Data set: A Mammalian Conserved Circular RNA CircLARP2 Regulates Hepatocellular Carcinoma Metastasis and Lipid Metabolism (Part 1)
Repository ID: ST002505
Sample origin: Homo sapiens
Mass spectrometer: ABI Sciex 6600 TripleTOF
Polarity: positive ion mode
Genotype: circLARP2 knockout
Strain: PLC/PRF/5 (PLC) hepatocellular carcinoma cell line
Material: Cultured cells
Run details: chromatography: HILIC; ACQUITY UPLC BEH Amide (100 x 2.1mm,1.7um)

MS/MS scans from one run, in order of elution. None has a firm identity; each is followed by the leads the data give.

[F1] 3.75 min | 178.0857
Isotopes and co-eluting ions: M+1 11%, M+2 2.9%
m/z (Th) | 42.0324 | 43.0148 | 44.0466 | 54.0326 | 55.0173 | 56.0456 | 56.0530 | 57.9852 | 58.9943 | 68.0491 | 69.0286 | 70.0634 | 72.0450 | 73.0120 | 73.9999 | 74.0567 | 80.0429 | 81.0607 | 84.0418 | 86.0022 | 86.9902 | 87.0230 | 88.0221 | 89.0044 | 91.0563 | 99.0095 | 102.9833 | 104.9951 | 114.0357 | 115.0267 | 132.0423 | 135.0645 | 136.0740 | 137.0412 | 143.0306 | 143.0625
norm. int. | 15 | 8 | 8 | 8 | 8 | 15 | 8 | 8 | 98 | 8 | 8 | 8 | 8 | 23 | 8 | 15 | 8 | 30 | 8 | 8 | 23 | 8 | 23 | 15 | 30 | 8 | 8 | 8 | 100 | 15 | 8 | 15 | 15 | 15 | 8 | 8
The ion is C10H12NO2+. This scan alone may not settle the call. Much of the strong signal is not assigned to this ion.

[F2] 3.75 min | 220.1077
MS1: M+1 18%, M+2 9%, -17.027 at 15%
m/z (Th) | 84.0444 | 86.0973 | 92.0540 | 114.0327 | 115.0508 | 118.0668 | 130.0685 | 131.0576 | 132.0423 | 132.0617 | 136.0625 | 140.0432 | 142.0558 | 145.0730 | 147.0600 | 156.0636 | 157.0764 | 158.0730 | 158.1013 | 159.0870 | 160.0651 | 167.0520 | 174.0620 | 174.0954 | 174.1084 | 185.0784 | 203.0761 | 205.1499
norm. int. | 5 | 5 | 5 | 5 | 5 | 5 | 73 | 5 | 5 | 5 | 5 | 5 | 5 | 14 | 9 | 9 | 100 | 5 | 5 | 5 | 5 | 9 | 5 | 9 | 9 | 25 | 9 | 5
Best ion formula, uncertain: C11H14N3O2+. This spectrum alone may not be enough to confirm it. Much of the strong signal is not assigned to this ion.

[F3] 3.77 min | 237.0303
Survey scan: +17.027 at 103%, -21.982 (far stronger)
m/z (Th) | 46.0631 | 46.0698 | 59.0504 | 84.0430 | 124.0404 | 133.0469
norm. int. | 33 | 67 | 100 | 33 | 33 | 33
Best ion formula, uncertain: C8H10N2NaO3S+. This ion alone may not settle the call. (p = 0.79).
Peaks: 59.0504 C3H7O+ (loss of C5H3N2NaO2S); 124.0404 C6H6NO2+ (loss of C2H4NNaOS)

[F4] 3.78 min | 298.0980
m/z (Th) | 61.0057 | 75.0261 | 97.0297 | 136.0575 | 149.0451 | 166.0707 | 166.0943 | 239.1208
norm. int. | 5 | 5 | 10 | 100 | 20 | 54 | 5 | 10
Likely 5'-methylthioadenosine, CSCC1OC(n2cnc3c(N)ncnc32)C(O)C1O (C11H15N5O3S, [M+H]+). Likely class: 5'-deoxyribonucleosides. This scan alone may not settle the call. (p = 0.85).
Chance of each structure for C11H15N5O3S [M+H]+: 5'-methylthioadenosine, CSCC1OC(n2cnc3c(N)ncnc32)C(O)C1O, p=0.85; none of these, p=0.15
Peaks: 75.0261 C3H7S+; 97.0297 C5H5O2+; 149.0451 C6H5N4O+ (loss of C5H11NO2S); 166.0707 C6H8N5O+ (loss of C5H8O2S)

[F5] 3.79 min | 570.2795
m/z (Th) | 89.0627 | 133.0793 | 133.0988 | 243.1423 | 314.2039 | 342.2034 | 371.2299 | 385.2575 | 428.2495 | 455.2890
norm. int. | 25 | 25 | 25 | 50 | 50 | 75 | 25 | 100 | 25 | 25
Tentatively the lipid LPS 22:6 (C28H44NO9P, [M+H]+). This scan alone may not settle the call. (p = 0.69) The spectrum may be mixed.
Peaks: 385.2575 C21H37O6+ (loss of C7H8NO3P); 455.2890 C25H44O5P+ (loss of C3HNO4)

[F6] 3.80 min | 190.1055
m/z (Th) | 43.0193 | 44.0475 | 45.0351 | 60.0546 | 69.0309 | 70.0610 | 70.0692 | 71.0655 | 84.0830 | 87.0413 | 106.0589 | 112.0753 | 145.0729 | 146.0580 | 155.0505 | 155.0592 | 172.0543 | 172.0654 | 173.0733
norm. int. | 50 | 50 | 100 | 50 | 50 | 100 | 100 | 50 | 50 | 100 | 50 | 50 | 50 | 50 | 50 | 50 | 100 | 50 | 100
The ion is C8H16NO4+. This scan alone may not settle the call. Much of the strong signal is not assigned to this ion. The spectrum may be mixed.

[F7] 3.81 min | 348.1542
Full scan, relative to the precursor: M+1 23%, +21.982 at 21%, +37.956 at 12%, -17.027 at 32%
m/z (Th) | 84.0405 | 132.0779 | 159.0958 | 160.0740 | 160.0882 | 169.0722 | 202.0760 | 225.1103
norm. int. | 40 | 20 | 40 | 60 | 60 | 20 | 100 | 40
Ion C17H22N3O5+, likely [M+H]+ of C17H21N3O5; structure open. (p = 0.72).
Chance of each structure for C17H21N3O5 [M+H]+: COC(=O)C(Cc1c[nH]c2ccccc12)NC(=O)CCC(N)C(=O)O (in silico), p=0.18; none of these, p=0.82
Peaks: 160.0740 C10H10NO+ (loss of C7H12N2O4)

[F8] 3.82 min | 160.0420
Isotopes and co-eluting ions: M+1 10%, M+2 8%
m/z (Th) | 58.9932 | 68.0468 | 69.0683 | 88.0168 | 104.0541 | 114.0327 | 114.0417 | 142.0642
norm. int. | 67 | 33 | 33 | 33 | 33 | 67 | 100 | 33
Best ion formula, uncertain: C6H10NO2S+. Much of the strong signal is not assigned to this ion.

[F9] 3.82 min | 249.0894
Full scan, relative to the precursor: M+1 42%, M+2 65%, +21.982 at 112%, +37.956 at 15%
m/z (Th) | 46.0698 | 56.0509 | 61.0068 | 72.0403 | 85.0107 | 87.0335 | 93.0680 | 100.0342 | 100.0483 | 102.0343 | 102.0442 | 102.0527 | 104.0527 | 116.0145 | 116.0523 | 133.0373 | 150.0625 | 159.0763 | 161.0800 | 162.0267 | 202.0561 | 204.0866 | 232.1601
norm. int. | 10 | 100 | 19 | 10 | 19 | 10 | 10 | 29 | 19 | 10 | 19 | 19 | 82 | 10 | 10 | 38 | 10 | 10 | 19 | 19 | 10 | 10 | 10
Small ions: 102.0343 C7H4N+, 56.0509 C3H6N+.

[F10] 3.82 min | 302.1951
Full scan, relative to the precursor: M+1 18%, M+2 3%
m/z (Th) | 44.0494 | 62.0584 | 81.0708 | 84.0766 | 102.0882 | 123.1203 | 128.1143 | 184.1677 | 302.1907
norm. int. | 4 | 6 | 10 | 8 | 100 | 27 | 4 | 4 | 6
Small ions: 81.0708 C6H9+, 62.0584 C2H8NO+.

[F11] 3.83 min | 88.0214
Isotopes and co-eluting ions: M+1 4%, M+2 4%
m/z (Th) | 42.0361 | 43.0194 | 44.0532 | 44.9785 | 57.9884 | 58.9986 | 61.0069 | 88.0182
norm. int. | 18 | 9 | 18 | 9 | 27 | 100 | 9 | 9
The ion is C3H6NS+. Possibly formed in the source. Much of the strong signal is not assigned to this ion.

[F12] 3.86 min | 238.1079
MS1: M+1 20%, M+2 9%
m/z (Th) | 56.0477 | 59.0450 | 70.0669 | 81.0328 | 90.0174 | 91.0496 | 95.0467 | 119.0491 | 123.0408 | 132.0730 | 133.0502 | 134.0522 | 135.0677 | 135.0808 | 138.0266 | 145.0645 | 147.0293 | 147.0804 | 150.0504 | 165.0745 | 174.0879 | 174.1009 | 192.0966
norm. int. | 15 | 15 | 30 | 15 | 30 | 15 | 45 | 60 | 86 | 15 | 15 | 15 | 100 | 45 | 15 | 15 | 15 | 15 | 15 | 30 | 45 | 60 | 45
The ion is C12H16NO4+. This scan alone may not settle the call. Much of the strong signal is not assigned to this ion.

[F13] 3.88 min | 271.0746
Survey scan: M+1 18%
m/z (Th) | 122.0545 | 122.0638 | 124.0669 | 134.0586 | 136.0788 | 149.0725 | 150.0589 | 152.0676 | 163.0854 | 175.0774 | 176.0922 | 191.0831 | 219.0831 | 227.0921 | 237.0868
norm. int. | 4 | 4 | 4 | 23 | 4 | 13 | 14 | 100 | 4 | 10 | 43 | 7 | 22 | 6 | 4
The ion is C11H15N2O4S+. This scan alone may not settle the call. Much of the strong signal is not assigned to this ion.

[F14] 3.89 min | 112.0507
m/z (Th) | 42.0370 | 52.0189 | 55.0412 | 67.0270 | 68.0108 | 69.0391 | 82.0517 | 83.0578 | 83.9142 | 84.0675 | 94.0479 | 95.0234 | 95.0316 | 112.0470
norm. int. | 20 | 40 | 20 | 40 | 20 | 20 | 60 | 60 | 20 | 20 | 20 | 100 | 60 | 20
Ion C4H6N3O+, likely [M+H]+ of C4H5N3O; structure open. Much of the strong signal is not assigned to this ion.

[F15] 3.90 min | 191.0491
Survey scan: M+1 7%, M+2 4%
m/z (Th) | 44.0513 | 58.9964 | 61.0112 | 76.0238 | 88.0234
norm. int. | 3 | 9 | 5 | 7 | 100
The ion is C6H11N2O3S+. This scan alone may not settle the call. Much of the strong signal is not assigned to this ion.
